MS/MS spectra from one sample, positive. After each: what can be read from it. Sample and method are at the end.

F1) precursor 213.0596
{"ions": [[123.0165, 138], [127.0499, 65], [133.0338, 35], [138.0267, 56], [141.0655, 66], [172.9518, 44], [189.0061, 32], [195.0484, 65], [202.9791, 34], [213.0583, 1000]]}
Mass differences fit H2O to 195.0484, C2H5NO2 to 138.0267. By mass alone: 141.0655 C6H9N2O2+, 127.0499 C5H7N2O2+. RT = 20 s

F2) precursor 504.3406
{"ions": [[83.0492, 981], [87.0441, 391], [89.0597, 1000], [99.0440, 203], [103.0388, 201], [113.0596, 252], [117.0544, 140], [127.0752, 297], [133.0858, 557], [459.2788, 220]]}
By mass alone: 133.0858 C6H13O3+, 127.0752 C7H11O2+, 117.0544 C5H9O3+, 113.0596 C6H9O2+, 103.0388 C4H7O3+, 99.0440 C5H7O2+, 89.0597 C4H9O2+, 87.0441 C4H7O2+, 83.0492 C5H7O+. RT = 161 s

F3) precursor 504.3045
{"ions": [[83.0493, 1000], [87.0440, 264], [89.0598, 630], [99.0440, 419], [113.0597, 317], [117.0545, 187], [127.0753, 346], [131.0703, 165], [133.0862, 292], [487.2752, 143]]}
By mass alone: 133.0862 C6H13O3+, 131.0703 C6H11O3+, 127.0753 C7H11O2+, 117.0545 C5H9O3+, 113.0597 C6H9O2+, 99.0440 C5H7O2+, 89.0598 C4H9O2+, 87.0440 C4H7O2+, 83.0493 C5H7O+. Formula candidates: C25H43N3NaO6+, score 0.45; C23H48NNaO7P+, score 0.34. RT = 170 s

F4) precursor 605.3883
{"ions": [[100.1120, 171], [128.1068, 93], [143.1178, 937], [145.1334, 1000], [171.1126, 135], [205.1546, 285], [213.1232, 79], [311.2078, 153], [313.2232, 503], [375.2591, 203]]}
By mass alone: 171.1126 C8H15N2O2+, 145.1334 C7H17N2O+, 143.1178 C7H15N2O+, 128.1068 C7H14NO+, 100.1120 C6H14N+. RT = 220 s

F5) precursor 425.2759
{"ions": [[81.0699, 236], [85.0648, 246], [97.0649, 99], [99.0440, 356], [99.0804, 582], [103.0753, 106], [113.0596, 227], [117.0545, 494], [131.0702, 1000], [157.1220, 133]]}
Formula candidates: C21H37N4O5+, score 0.68. Top candidate: [M+H]+ of C21H36N4O5. Assuming C21H37N4O5+: fragments: 157.1220 C9H17O2+, 131.0702 C6H11O3+, 117.0545 C5H9O3+, 113.0596 C6H9O2+, 103.0753 C5H11O2+, 99.0804 C6H11O+, 99.0440 C5H7O2+, 97.0649 C6H9O+, 85.0648 C5H9O+, 81.0699 C6H9+. RT = 223 s

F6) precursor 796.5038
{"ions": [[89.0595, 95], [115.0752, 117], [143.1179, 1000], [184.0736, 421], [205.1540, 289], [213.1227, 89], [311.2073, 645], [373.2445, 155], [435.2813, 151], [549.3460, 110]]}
By mass alone: 143.1179 C7H15N2O+, 115.0752 C6H11O2+, 89.0595 C4H9O2+. RT = 251 s

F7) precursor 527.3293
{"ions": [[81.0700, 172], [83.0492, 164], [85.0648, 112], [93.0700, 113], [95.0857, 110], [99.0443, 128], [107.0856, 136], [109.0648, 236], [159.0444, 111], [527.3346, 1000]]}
By mass alone: 109.0648 C7H9O+, 107.0856 C8H11+, 99.0443 C5H7O2+, 95.0857 C7H11+, 93.0700 C7H9+, 85.0648 C5H9O+, 83.0492 C5H7O+, 81.0700 C6H9+. Formula candidates: C31H47N2O3S+, score 0.16. RT = 272 s

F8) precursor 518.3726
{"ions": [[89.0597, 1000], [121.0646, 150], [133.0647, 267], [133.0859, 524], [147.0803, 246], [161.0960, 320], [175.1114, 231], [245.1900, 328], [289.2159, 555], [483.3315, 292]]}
By mass alone: 133.0859 C6H13O3+, 121.0646 C8H9O+, 89.0597 C4H9O2+. RT = 287 s

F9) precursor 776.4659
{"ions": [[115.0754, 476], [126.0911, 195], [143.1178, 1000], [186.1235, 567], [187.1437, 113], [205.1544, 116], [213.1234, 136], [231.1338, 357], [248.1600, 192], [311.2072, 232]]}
By mass alone: 143.1178 C7H15N2O+, 126.0911 C7H12NO+, 115.0754 C6H11O2+. RT = 289 s

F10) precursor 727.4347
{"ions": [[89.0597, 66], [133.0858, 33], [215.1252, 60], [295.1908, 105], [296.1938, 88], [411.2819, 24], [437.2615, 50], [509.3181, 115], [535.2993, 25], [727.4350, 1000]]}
By mass alone: 133.0858 C6H13O3+, 89.0597 C4H9O2+. RT = 306 s

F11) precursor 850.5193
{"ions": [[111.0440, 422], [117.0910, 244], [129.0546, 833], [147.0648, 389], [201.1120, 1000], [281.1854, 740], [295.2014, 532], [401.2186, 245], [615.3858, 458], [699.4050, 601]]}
Tentative composition C42H76NO16+. This ion alone may not settle the call. RT = 335 s.
Peak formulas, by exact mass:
401.2186 = C23H31NO5+•
201.1120 = C10H17O4+
147.0648 = C6H11O4+
129.0546 = C6H9O3+
117.0910 = C6H13O2+
111.0440 = C6H7O2+

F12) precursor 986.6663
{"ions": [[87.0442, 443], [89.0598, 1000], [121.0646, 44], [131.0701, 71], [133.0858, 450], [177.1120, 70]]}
Tentative composition C49H96NO18+. RT = 348 s.
Ranked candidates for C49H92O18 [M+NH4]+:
CCCCCCCCCc1ccc(OCCOCCOCCOCCOCCOCCOCCOCCOCCOCCOCCOCCOCCOCCOCCOCCOCCO)cc1: 0.41
none of these: 0.59
Peak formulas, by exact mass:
177.1120 = C8H17O4+
133.0858 = C6H13O3+
131.0701 = C6H11O3+
121.0646 = C8H9O+
89.0598 = C4H9O2+
87.0442 = C4H7O2+

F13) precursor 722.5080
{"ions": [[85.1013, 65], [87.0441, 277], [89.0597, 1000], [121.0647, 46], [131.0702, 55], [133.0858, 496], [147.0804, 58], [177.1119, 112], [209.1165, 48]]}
[M+NH4]+ of C37H68O12; a weak lead is CCCCCCCCCc1ccc(OCCOCCOCCOCCOCCOCCOCCOCCOCCOCCOCCO)cc1 or something close to it. RT = 351 s.
Ranked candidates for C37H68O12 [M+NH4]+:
CCCCCCCCCc1ccc(OCCOCCOCCOCCOCCOCCOCCOCCOCCOCCOCCO)cc1: 0.37
CCCCCCC(C)(C)c1ccc(OCCOCCOCCOCCOCCOCCOCCOCCOCCOCCOCCO)cc1: 0.11
CCC(C)CCC(CC)c1ccc(OCCOCCOCCOCCOCCOCCOCCOCCOCCOCCOCCO)cc1: 0.06
none of these: 0.46
Peak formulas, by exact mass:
209.1165 = C12H17O3+
177.1119 = C8H17O4+
147.0804 = C10H11O+
133.0858 = C6H13O3+
131.0702 = C6H11O3+
121.0647 = C8H9O+
89.0597 = C4H9O2+
87.0441 = C4H7O2+
85.1013 = C6H13+

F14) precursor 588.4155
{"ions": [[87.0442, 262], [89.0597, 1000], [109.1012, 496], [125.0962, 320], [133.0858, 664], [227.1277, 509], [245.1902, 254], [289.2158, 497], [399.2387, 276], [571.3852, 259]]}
By mass alone: 133.0858 C6H13O3+, 125.0962 C8H13O+, 109.1012 C8H13+, 89.0597 C4H9O2+, 87.0442 C4H7O2+. RT = 358 s

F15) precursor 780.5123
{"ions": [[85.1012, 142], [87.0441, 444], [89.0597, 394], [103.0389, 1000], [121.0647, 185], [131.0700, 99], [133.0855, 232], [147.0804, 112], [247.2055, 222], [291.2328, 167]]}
[M+NH4]+ of C39H70O14; a weak lead is CCCCCCCCCc1ccc(OCCOCCOCCOCCOCCOCCOCCOCCOCCOCCOCCOCC(=O)O)cc1 or something close to it. RT = 381 s.
Ranked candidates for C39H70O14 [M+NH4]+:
CCCCCCCCCc1ccc(OCCOCCOCCOCCOCCOCCOCCOCCOCCOCCOCCOCC(=O)O)cc1: 0.43
CCC(C)CCC(CC)c1ccc(OCCOCCOCCOCCOCCOCCOCCOCCOCCOCCOCCOCC(=O)O)cc1: 0.06
none of these: 0.51
Peak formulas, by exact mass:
247.2055 = C17H27O+
147.0804 = C10H11O+
133.0855 = C6H13O3+
131.0700 = C6H11O3+
121.0647 = C8H9O+
103.0389 = C4H7O3+
89.0597 = C4H9O2+
87.0441 = C4H7O2+
85.1012 = C6H13+

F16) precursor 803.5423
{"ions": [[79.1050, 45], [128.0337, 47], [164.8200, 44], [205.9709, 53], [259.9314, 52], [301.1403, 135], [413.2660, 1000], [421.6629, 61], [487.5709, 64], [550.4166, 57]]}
Tentative composition C48H76NaO8+. RT = 497 s.
Peak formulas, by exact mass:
413.2660 = C24H38NaO4+
301.1403 = C16H22NaO4+

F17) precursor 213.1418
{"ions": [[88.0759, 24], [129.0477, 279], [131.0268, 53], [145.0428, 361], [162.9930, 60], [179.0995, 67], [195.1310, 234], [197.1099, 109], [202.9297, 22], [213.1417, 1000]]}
Mass differences fit H2O to 195.1310. RT = 582 s

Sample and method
Source given for the study: Homo sapiens
MS platform: Q Exactive
Preparation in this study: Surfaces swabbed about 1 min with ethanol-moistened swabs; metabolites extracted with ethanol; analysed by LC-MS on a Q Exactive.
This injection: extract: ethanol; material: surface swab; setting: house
Title: Homechem LCMS data
Accession: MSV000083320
